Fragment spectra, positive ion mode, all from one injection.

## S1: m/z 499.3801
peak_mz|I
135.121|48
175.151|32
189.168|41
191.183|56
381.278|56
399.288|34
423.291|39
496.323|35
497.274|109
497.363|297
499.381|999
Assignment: Tentative composition C32H51O4+. This scan alone may not settle the call. It comes off at 8.3 min.

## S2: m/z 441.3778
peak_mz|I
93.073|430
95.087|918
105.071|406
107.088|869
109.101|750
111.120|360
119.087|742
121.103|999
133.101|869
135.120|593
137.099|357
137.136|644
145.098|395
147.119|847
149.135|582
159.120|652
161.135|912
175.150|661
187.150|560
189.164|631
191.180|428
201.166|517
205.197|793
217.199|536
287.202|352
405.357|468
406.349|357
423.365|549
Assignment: Likely formula C30H48O2 ([M+H]+, ion C30H49O2+). Class: Prenol lipids. It comes off at 8.3 min.
Candidates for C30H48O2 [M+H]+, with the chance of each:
0.08 allobetulone, CC1(C)CCC23CCC4(C)C(CCC5C6(C)CCC(=O)C(C)(C)C6CCC54C)C2C1OC3
0.06 Canophyllal, CC1C(=O)CCC2C1(C)CCC1C2(C)CCC2(C)C3CC(C)(C)CCC3(C=O)CCC12C
0.86 something else
Peak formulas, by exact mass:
423.365: C30H47O+ (loss of H2O)
405.357: C30H45+ (loss of 2 H2O)
287.202: C19H27O2+
217.199: C16H25+
205.197: C15H25+
201.166: C15H21+
191.180: C14H23+
189.164: C14H21+
187.150: C14H19+
175.150: C13H19+
161.135: C12H17+
149.135: C11H17+
147.119: C11H15+
133.101: C10H13+
121.103: C9H13+
119.087: C9H11+
109.101: C8H13+
107.088: C8H11+
105.071: C8H9+
95.087: C7H11+

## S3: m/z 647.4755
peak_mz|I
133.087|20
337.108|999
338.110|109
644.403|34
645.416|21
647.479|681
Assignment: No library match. Tentative formulas, best first: C34H68N2O7P+ (score 0.08, explains 85%). It comes off at 8.4 min.

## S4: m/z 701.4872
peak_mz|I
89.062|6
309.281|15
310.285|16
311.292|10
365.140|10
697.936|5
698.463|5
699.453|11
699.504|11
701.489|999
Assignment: Tentative composition C36H70NaO11+. This scan alone may not settle the call. It comes off at 8.5 min.

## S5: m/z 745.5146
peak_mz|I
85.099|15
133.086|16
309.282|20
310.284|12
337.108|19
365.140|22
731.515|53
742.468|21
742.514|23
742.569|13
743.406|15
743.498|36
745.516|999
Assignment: Tentative composition C38H74NaO12+. This ion alone may not settle the call. It comes off at 8.5 min.

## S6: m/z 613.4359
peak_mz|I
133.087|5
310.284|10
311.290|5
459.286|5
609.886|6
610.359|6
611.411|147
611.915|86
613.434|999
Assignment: Tentative composition C32H62NaO9+. This ion alone may not settle the call. It comes off at 8.5 min.

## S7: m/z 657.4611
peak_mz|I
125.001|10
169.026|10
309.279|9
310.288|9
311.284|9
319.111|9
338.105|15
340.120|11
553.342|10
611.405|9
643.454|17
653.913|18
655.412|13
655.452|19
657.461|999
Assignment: Tentative composition C34H66NaO10+. This scan alone may not settle the call. It comes off at 8.5 min.

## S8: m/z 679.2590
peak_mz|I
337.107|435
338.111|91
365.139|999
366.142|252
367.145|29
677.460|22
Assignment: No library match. Tentative formulas, best first: C33H43O15+ (score 0.46, explains 88%); C31H44NaO15+ (score 0.10, explains 91%). It comes off at 8.5 min.

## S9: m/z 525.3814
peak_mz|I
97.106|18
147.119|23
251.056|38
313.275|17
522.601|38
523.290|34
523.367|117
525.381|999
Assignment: Tentative composition C28H54NaO7+. This scan alone may not settle the call. It comes off at 8.6 min.

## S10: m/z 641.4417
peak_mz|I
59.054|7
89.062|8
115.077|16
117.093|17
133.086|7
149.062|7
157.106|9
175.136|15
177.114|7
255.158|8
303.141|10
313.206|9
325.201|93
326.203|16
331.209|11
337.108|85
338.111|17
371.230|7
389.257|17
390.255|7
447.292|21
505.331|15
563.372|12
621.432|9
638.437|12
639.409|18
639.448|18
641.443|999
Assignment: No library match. Formula: undetermined. Neutral losses: HF to 621.432. By mass alone: 89.062 C4H9O2+. It comes off at 8.6 min.

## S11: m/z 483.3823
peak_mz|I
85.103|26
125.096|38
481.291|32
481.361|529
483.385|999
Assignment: Ion formula C30H52NaO3+; adduct and structure open. This scan alone may not settle the call. It comes off at 8.6 min.

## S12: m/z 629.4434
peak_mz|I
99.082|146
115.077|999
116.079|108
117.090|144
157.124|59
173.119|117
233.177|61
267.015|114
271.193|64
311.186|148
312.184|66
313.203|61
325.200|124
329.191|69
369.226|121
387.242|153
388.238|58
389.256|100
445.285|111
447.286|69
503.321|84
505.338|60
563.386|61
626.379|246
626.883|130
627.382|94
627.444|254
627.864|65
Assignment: Tentative composition C36H62NaO7+. This scan alone may not settle the call. It comes off at 8.7 min.
Peak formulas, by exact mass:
271.193: C15H27O4+
233.177: C12H25O4+
173.119: C9H17O3+
157.124: C9H17O2+
117.090: C6H13O2+
115.077: C6H11O2+
99.082: C6H11O+

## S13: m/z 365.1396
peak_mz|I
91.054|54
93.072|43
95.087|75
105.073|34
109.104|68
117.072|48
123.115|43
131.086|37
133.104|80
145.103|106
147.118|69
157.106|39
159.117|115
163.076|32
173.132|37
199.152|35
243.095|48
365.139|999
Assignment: Tentative composition C20H22NaO5+. This scan alone may not settle the call. It comes off at 8.8 min.
Peak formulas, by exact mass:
365.139: C20H22NaO5+ (precursor)
163.076: C10H11O2+
159.117: C12H15+
147.118: C11H15+
145.103: C11H13+
131.086: C10H11+
117.072: C9H9+
95.087: C7H11+
93.072: C7H9+

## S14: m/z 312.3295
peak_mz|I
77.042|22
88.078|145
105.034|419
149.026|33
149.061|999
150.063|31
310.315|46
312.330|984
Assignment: Ion formula C20H42NO+; adduct and structure open. This scan alone may not settle the call. It comes off at 8.9 min.

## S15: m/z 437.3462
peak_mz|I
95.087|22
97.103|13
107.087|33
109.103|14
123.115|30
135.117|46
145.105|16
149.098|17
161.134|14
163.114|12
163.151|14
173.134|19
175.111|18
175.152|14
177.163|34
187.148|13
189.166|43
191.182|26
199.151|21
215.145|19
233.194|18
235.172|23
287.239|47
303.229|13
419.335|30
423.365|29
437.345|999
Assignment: Ion formula C30H45O2+; adduct and structure open. Class: Prenol lipids. This scan alone may not settle the call. It comes off at 8.9 min.
Candidates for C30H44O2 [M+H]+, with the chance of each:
0.09 CC1CCC2(C)CCC3(C)C(=CC(=O)C4C5(C)C=CC(=O)C(C)(C)C5CCC43C)C2C1C (in silico)
0.07 CC1(C)CCC2(C)CCC3(C)C(=CC(=O)C4C5(C)C=CC(=O)C(C)(C)C5CCC43C)C2C1 (in silico)
0.84 something else
Peak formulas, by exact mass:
437.345: C30H45O2+ (precursor)
419.335: C30H43O+ (loss of H2O)
287.239: C20H31O+
235.172: C15H23O2+
233.194: C16H25O+
215.145: C15H19O+
199.151: C15H19+
191.182: C14H23+
189.166: C14H21+
187.148: C14H19+
177.163: C13H21+
175.111: C12H15O+
173.134: C13H17+
163.114: C11H15O+
161.134: C12H17+
149.098: C10H13O+
135.117: C10H15+
109.103: C8H13+
107.087: C8H11+
97.103: C7H13+
95.087: C7H11+

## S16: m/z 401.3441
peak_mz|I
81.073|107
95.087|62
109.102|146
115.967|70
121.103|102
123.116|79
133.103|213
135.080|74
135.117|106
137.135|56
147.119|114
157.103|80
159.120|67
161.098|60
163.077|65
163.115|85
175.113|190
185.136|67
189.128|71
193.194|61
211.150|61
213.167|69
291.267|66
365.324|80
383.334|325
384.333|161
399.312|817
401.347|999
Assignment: Likely formula C27H44O2 ([M+H]+, ion C27H45O2+). Class: Steroids and steroid derivatives. This scan alone may not settle the call. It comes off at 8.9 min.
Candidates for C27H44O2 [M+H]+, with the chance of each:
0.30 7-Oxocholesterol, CC(C)CCCC(C)C1CCC2C3C(=O)C=C4CC(O)CCC4(C)C3CCC12C
0.07 CC(C)CCCC(C)C1CC(O)C2C3CC=C4CC(=O)CCC4(C)C3CCC12C
0.06 CC(C)CCCC(C)C1CCC2C3C(=O)C=C4CCCC(O)C4(C)C3CCC12C
0.04 CC(C)CCCC(C)C1CCC2C3CC=C4CC(O)CC(=O)C4(C)C3CCC12C
0.04 CC(C)CCCC(C)C1CCC2C3C(C=O)=C4CC(O)CCC4(C)C3CCC12C
0.49 something else
Peak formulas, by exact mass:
401.347: C27H45O2+ (precursor)
383.334: C27H43O+ (loss of H2O)
365.324: C27H41+ (loss of 2 H2O)
291.267: C20H35O+
213.167: C16H21+
211.150: C16H19+
193.194: C14H25+
189.128: C13H17O+
175.113: C12H15O+
163.077: C10H11O2+
161.098: C11H13O+
157.103: C12H13+
147.119: C11H15+
137.135: C10H17+
135.117: C10H15+
135.080: C9H11O+
133.103: C10H13+
123.116: C9H15+
121.103: C9H13+
109.102: C8H13+
95.087: C7H11+

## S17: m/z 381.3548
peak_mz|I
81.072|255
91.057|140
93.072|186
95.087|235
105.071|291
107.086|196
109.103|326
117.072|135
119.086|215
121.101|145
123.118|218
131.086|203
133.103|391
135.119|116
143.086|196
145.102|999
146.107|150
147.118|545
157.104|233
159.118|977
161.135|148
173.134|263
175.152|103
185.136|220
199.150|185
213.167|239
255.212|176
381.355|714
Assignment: Likely formula C28H48O2 ([M+H-2H2O]+, ion C28H45+). It comes off at 9.0 min.
Peak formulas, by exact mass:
381.355: C28H45+ (precursor)
255.212: C19H27+
213.167: C16H21+
199.150: C15H19+
173.134: C13H17+
161.135: C12H17+
159.118: C12H15+
147.118: C11H15+
145.102: C11H13+
143.086: C11H11+
135.119: C10H15+
133.103: C10H13+
131.086: C10H11+
123.118: C9H15+
121.101: C9H13+
119.086: C9H11+
117.072: C9H9+
109.103: C8H13+
107.086: C8H11+
105.071: C8H9+
95.087: C7H11+
93.072: C7H9+
91.057: C7H7+
81.072: C6H9+

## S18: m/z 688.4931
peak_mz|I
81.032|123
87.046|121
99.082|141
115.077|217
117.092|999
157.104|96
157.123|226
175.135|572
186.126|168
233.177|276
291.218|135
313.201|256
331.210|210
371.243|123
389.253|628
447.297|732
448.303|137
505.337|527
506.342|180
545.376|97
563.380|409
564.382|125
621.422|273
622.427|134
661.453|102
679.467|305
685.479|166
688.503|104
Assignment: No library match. Tentative formulas, best first: C37H71NO8P+ (score 0.28, explains 95%). By mass alone: 115.077 C6H11O2+. It comes off at 9.0 min.

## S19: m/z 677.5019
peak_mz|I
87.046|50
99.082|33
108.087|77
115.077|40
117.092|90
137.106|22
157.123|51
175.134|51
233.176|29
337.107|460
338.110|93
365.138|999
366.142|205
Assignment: Tentative composition C37H70N2NaO7+. This scan alone may not settle the call. It comes off at 9.0 min.

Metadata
Organism: Homo sapiens
MS platform: maXis
Preparation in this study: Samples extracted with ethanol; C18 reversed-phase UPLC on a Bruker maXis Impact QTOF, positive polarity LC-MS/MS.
Method: C18 RP-UPLC maXis Impact positive mode
Clinical group: healthy late preterm infant
Material: feces
Accession: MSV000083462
